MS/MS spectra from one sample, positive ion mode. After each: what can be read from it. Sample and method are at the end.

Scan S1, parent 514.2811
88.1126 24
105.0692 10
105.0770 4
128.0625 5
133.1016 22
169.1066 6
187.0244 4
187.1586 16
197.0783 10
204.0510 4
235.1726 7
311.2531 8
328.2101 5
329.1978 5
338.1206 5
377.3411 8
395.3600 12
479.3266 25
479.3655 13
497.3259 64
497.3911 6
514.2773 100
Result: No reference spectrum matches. Formula: undetermined. Fragments with one fitting formula: 133.1016 C10H13+, 88.1126 C5H14N+. Elutes at 180 s.

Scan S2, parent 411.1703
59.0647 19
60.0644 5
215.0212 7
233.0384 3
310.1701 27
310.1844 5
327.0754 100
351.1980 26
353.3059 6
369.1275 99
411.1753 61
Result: Composition C24H28O4P+; not identified further. A better scan would help confirm this. Elutes at 136 s.

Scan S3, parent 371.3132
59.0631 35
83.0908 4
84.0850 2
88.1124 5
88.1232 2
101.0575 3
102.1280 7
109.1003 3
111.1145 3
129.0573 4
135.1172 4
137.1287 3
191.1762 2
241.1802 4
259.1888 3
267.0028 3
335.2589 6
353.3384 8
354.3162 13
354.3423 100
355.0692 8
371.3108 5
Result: Reads as siloxane background ion. A better scan would help confirm this. Confidence 0.93. Elutes at 166 s.

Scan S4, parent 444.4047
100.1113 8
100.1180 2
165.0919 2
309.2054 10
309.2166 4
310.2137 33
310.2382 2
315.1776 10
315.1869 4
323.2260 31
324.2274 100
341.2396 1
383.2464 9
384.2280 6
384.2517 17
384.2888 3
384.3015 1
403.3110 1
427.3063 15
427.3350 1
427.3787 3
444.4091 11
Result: Best ion formula, uncertain: C26H54NO4+. This spectrum alone may not be enough to confirm it. Some main peaks are unassigned, so the spectrum may be mixed. Elutes at 190 s.

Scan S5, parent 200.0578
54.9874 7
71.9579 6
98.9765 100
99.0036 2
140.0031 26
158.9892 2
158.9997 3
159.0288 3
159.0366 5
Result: Probably not a sample metabolite as such: calcium adduct ion, CaC7H14NO3+. Confidence 0.58. Elutes at 191 s.

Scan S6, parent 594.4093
86.0990 1
104.1072 2
125.0024 3
127.0386 1
149.0216 1
162.9493 1
184.0733 50 C5H15NO4P+
185.0755 2
453.3101 12
453.3298 5
482.3462 7
482.3690 9
576.3302 4
594.4104 100 precursor
Result: Likely formula C30H60NO8P ([M+H]+, ion C30H61NO8P+). Confidence 0.87. Elutes at 136 s.

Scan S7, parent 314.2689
57.0746 2
72.0459 3
72.0547 1
91.0572 2
100.1172 1
149.0238 3
150.0272 2
206.0936 2
242.9313 2
260.9361 1
268.2637 100 C17H34NO+ loss of CH2O2
278.9549 1
279.2709 1
296.2002 11
296.3037 2
297.2682 2
297.2771 1
314.2679 54 precursor
Result: Likely formula C18H35NO3 ([M+H]+, ion C18H36NO3+). Confidence 0.83. Elutes at 133 s.

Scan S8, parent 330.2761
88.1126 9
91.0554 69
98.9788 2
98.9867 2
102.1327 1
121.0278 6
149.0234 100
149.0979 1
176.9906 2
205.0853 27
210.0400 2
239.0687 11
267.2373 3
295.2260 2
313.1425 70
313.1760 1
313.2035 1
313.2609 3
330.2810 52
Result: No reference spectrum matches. Formula: undetermined. Fragments with one fitting formula: 91.0554 C7H7+, 88.1126 C5H14N+. Elutes at 176 s.

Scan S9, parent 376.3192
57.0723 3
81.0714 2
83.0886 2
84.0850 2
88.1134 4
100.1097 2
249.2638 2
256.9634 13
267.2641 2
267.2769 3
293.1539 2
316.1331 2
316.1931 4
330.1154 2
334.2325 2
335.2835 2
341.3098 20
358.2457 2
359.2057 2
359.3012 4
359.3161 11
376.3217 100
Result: Best ion formula, uncertain: C24H42NO2+. Elutes at 167 s.

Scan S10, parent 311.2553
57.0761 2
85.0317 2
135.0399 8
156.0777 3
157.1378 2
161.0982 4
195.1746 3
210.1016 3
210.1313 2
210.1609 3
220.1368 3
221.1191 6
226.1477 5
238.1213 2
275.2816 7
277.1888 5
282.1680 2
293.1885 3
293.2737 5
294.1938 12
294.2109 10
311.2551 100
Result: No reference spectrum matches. Formula: undetermined. Elutes at 140 s.

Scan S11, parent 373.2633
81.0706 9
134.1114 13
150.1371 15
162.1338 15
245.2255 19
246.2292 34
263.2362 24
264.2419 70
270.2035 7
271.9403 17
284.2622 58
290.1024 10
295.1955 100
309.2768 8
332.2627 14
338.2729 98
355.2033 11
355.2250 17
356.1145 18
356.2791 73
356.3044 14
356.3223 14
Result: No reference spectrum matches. Formula: undetermined. Fragments with one fitting formula: 81.0706 C6H9+. Elutes at 133 s.

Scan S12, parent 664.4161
125.0005 1
184.0742 21 C5H15NO4P+
256.2583 1
344.2989 1
344.3195 1
346.3066 1
383.3453 1
523.4297 3 C32H60O3P+
523.4476 2
552.2523 2
604.2737 1
606.3528 1
606.3819 2
646.4226 1
647.4296 1
664.4182 100 precursor
Result: Likely the lipid PS 27:1 (C33H62NO10P, [M+H]+). Confidence 0.73. Elutes at 162 s.

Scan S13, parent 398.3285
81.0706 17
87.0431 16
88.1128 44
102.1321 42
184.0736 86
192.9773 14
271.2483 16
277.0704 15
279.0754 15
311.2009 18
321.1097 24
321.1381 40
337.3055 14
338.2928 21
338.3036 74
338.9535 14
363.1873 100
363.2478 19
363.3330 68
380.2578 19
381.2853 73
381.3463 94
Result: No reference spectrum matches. Formula: undetermined. Fragments with one fitting formula: 88.1128 C5H14N+, 87.0431 C4H7O2+, 81.0706 C6H9+. Elutes at 160 s.

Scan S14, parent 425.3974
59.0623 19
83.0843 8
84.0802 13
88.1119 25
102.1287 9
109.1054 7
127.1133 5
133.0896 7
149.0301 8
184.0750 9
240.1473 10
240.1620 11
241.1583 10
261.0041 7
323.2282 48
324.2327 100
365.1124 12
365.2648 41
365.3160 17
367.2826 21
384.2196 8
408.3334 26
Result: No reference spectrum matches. Formula: undetermined. Fragments with one fitting formula: 102.1287 C6H16N+, 88.1119 C5H14N+, 84.0802 C5H10N+. Elutes at 194 s.

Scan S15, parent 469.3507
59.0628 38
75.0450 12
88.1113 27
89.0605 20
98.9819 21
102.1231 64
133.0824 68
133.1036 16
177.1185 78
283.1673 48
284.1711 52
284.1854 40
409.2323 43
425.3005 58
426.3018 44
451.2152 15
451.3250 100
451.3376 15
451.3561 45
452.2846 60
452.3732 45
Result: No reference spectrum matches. Formula: undetermined. Fragments with one fitting formula: 89.0605 C4H9O2+, 88.1113 C5H14N+, 75.0450 C3H7O2+. Elutes at 174 s.

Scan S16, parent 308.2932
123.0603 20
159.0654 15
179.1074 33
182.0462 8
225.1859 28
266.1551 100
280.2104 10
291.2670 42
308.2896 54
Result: Best ion formula, uncertain: C20H38NO+. A better scan would help confirm this. Elutes at 178 s.

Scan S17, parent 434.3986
83.0877 3
88.1128 91 C5H14N+
102.1310 3
184.0686 20
351.1733 6
434.4016 100 precursor
Result: Best ion formula, uncertain: C28H52NO2+. Confidence 0.75. Elutes at 164 s.

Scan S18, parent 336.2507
72.0453 1
151.0838 2
197.0991 1
268.2649 57 C17H34NO+ loss of CHNaO2
295.1928 55
301.2256 1
308.2996 1
313.1998 4
319.1993 1
319.2712 1
319.2919 1
336.2503 100 precursor
Result: Likely formula C18H35NO3 ([M+Na]+, ion C18H35NNaO3+). Another ion of the same compound would help confirm this. Confidence 0.78. Elutes at 133 s.

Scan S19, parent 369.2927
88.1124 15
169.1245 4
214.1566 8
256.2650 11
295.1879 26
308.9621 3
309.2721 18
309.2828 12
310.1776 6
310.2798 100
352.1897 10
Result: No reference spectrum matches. Formula: undetermined. Neutral losses: C2H4O2 to 309.2721. Fragments with one fitting formula: 88.1124 C5H14N+. Elutes at 164 s.

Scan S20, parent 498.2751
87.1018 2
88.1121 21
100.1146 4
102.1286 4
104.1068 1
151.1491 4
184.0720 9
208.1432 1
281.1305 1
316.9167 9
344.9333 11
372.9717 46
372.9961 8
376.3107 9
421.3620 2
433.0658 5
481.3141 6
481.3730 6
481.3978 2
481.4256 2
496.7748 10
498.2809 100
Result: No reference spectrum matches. Formula: undetermined. Fragments with one fitting formula: 151.1491 C11H19+, 102.1286 C6H16N+, 88.1121 C5H14N+. Elutes at 141 s.

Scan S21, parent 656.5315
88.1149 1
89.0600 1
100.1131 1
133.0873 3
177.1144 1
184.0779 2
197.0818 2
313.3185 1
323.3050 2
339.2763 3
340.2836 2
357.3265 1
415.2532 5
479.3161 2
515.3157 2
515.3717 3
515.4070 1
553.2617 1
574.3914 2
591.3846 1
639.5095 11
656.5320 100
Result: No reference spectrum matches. Formula: undetermined. Neutral losses: NH3 to 639.5095. Fragments with one fitting formula: 100.1131 C6H14N+, 89.0600 C4H9O2+. Elutes at 195 s.

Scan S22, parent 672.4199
184.0726 12 C5H15NO4P+
295.1945 2 C20H25NO+•
296.1962 1
459.2888 1 C24H44O6P+
489.3572 12 C30H49O5+
531.3769 1
547.0195 1
552.4456 2
559.0526 1
613.3474 7 C32H54O9P+ loss of C3H9N
654.3884 1
655.4811 1
672.4200 100 precursor
Result: Best ion formula, uncertain: C35H63NO9P+. Elutes at 137 s.

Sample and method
Run type: pooled QC
Data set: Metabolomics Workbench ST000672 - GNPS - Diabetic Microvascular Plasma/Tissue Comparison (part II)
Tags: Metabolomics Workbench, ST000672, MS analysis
